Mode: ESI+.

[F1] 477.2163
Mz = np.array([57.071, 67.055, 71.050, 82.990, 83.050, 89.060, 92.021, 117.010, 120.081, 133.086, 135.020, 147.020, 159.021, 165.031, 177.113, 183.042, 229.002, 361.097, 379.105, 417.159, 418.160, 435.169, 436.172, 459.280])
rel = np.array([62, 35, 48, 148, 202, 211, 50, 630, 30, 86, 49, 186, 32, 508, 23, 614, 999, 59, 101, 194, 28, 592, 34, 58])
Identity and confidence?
By mass alone: 133.086 C6H13O3+, 89.060 C4H9O2+, 83.050 C5H7O+. Retention 7.0 min.

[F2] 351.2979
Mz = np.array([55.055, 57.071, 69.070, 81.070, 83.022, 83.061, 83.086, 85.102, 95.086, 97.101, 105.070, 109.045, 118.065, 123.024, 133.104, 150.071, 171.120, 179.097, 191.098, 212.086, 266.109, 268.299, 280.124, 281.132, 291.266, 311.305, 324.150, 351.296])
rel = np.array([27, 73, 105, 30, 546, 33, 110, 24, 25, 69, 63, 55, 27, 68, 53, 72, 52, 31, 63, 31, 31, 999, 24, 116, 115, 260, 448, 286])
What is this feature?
By mass alone: 105.070 C8H9+, 97.101 C7H13+, 83.086 C6H11+, 69.070 C5H9+. Retention 7.2 min.

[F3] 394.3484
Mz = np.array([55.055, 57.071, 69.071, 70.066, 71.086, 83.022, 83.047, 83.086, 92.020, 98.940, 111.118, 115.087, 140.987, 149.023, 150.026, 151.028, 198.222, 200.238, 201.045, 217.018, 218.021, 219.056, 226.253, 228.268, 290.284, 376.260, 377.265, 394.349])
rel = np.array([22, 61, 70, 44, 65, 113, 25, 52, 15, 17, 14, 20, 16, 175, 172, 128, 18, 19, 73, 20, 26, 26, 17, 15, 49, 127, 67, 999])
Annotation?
By mass alone: 115.087 C5H11N2O+, 83.086 C6H11+, 71.086 C5H11+, 70.066 C4H8N+, 69.071 C5H9+, 55.055 C4H7+. Retention 7.2 min.

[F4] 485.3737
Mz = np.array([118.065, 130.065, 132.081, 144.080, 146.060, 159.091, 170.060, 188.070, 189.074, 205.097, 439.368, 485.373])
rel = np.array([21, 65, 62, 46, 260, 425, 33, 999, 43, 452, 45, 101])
annotation = ["", "C9H8N+", "C9H10N+", "C10H10N+", "C9H8NO+", "C10H11N2+", "", "C11H10NO2+", "", "C11H13N2O2+", "C29H47N2O+ loss of CH2O2", "C30H49N2O3+ (precursor)"]
Best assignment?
Tentatively 3-(1H-indol-3-yl)-2-(nonadecanoylamino)propanoic acid, CCCCCCCCCCCCCCCCCCC(=O)NC(Cc1c[nH]c2ccccc12)C(=O)O or a related isomer (C30H48N2O3, [M+H]+). This structure is predicted, not taken from a compound database. Retention 7.2 min.
Ranked candidates for C30H48N2O3 [M+H]+: 3-(1H-indol-3-yl)-2-(nonadecanoylamino)propanoic acid, CCCCCCCCCCCCCCCCCCC(=O)NC(Cc1c[nH]c2ccccc12)C(=O)O (in silico) (82%); other (18%)

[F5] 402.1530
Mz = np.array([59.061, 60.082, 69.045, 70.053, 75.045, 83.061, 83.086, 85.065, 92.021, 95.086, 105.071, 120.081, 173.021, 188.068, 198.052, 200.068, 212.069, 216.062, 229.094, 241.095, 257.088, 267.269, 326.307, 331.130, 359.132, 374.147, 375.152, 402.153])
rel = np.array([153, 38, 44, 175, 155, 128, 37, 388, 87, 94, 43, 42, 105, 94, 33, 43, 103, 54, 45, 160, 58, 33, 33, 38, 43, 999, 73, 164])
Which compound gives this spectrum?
By mass alone: 95.086 C7H11+, 85.065 C5H9O+, 83.061 C4H7N2+, 75.045 C3H7O2+, 59.061 C2H7N2+. Retention 7.2 min.

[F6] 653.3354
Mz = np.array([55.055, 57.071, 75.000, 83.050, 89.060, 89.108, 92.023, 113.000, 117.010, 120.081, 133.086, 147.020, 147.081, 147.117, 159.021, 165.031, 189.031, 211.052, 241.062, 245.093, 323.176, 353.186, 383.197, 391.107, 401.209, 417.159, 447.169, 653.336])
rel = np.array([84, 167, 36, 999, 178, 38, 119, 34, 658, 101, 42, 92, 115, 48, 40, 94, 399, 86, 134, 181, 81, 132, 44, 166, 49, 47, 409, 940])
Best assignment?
By mass alone: 120.081 C8H10N+, 89.060 C4H9O2+, 83.050 C5H7O+. Retention 7.2 min.

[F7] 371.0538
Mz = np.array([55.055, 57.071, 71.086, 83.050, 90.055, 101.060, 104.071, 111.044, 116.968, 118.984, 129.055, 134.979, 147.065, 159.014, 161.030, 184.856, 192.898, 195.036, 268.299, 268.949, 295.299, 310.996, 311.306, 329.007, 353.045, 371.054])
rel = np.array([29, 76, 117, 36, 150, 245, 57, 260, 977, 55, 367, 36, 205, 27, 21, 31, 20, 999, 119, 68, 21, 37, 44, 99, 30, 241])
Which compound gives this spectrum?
Reads as metal adduct ion. Retention 7.0 min.

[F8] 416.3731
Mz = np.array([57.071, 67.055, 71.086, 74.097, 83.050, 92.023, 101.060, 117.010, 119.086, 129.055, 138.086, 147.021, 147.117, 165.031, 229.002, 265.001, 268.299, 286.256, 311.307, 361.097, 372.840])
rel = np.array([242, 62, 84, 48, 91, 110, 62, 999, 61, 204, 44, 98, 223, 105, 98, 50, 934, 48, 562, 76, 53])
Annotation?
Ion formula probably C24H50NO4+. A better scan would help confirm this. Some main peaks are unassigned, so the spectrum may be mixed. Retention 7.1 min.

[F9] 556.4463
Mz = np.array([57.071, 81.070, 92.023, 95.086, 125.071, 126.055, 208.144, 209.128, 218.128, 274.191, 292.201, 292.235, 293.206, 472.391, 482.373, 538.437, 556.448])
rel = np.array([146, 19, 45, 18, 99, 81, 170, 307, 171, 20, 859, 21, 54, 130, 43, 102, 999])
annotation = ["C4H9+", "", "", "", "C6H9N2O+", "C6H8NO2+", "C11H18N3O+", "C11H17N2O2+", "C12H16N3O+", "", "", "", "", "C29H50N3O2+ loss of C5H8O", "", "C34H56N3O2+ loss of H2O", "C34H58N3O3+ (precursor)"]
What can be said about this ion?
Ion formula probably C34H58N3O3+. This ion alone may not settle the call. Retention 7.0 min.

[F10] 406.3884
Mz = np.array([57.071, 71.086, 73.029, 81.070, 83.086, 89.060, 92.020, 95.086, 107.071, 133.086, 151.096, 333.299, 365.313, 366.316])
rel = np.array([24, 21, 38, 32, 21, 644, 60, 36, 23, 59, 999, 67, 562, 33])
annotation = ["", "", "", "", "", "", "", "", "", "", "C6H15O4+", "", "", ""]
Best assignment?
C23H52NO4+; most likely C23H48O4 as [M+NH4]+. No structure assigned. Retention 7.2 min.
Ranked candidates for C23H48O4 [M+NH4]+: 2-[2-(2-heptadecoxyethoxy)ethoxy]ethanol, CCCCCCCCCCCCCCCCCOCCOCCOCCO (48%); other (52%)

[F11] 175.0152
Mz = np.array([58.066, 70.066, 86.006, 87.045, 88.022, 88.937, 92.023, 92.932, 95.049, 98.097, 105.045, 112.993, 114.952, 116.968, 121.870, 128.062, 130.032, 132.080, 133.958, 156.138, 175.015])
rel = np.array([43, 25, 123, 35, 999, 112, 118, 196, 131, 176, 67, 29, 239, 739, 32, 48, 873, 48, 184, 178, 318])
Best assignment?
Mass differences fit HPO3 to 95.049. By mass alone: 95.049 C6H7O+. Retention 7.0 min.

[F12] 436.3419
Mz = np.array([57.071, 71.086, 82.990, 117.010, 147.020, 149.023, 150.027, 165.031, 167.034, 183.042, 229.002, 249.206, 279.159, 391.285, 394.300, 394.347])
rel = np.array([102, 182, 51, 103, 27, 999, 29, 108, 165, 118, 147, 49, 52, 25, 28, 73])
annotation = ["C4H9+", "C5H11+", "", "", "", "C8H5O3+", "", "", "C8H7O4+", "", "", "C13H29O4+ loss of C13H17N", "C16H23O4+ loss of C10H23N", "", "", ""]
Best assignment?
C26H46NO4+; most likely C26H42O4 as [M+NH4]+. No structure assigned. Retention 7.1 min.

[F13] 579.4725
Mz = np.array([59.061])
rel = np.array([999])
annotation = ["C2H7N2+"]
Annotation?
Ion formula probably C34H63N2O5+. This ion alone may not settle the call. Retention 7.0 min.

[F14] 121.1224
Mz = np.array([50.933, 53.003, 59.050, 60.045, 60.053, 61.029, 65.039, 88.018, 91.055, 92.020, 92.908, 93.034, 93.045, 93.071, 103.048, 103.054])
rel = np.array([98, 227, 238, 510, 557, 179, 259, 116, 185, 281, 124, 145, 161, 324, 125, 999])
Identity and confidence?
Unknown. Retention 7.1 min.

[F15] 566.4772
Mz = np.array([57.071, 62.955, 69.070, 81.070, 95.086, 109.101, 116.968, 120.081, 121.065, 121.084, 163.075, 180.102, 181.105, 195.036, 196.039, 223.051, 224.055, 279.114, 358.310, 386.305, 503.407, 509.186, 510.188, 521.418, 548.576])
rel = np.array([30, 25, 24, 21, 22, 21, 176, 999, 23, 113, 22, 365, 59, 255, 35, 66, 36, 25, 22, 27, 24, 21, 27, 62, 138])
annotation = ["", "", "", "", "", "", "", "", "", "", "", "C10H14NO2+", "", "", "", "", "", "", "", "", "", "", "", "", ""]
What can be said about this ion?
Ion formula probably C34H64NO5+. A better scan would help confirm this. Retention 7.0 min.

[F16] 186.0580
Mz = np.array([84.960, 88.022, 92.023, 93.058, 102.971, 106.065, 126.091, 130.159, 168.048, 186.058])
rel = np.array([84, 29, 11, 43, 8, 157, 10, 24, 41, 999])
annotation = ["", "C3H6NS+ loss of C5H6O2", "", "C6H7N+•", "", "C7H8N+ loss of CH4O2S", "C7H12NO+ loss of COS", "", "C8H10NOS+ loss of H2O", "C8H12NO2S+ (precursor)"]
Which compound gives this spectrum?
Ion formula probably C8H12NO2S+. Retention 7.1 min.

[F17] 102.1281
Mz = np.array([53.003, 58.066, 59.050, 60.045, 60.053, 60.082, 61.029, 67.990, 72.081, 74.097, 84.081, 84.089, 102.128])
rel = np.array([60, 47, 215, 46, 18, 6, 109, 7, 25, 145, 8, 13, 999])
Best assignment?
Ion formula probably C6H16N+. Retention 7.2 min.

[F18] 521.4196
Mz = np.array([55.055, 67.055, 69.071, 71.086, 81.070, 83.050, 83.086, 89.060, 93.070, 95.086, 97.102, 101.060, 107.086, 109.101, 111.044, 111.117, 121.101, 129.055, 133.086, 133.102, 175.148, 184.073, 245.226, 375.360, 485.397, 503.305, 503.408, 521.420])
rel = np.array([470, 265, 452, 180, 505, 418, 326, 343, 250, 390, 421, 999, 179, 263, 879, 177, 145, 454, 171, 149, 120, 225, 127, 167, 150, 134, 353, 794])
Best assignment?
By mass alone: 133.102 C10H13+, 133.086 C6H13O3+, 129.055 C6H9O3+, 121.101 C9H13+, 111.117 C8H15+, 111.044 C6H7O2+, 109.101 C8H13+, 107.086 C8H11+, 101.060 C5H9O2+, 97.102 C7H13+, 95.086 C7H11+, 93.070 C7H9+, 89.060 C4H9O2+, 83.086 C6H11+, 83.050 C5H7O+, 81.070 C6H9+, 71.086 C5H11+, 69.071 C5H9+, 67.055 C5H7+. Retention 7.2 min.

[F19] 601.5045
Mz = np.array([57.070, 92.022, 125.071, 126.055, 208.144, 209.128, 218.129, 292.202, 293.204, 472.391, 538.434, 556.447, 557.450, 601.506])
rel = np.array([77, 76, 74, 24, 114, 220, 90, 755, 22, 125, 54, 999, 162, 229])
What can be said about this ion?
By mass alone: 125.071 C6H9N2O+, 57.070 C4H9+. Retention 7.0 min.

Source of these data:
Sample origin: Homo sapiens
Acquired on: Q-Exactive MS
Study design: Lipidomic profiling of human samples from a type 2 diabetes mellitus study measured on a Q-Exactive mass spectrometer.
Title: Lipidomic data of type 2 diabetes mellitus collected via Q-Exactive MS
Keywords: metabolomics
Repository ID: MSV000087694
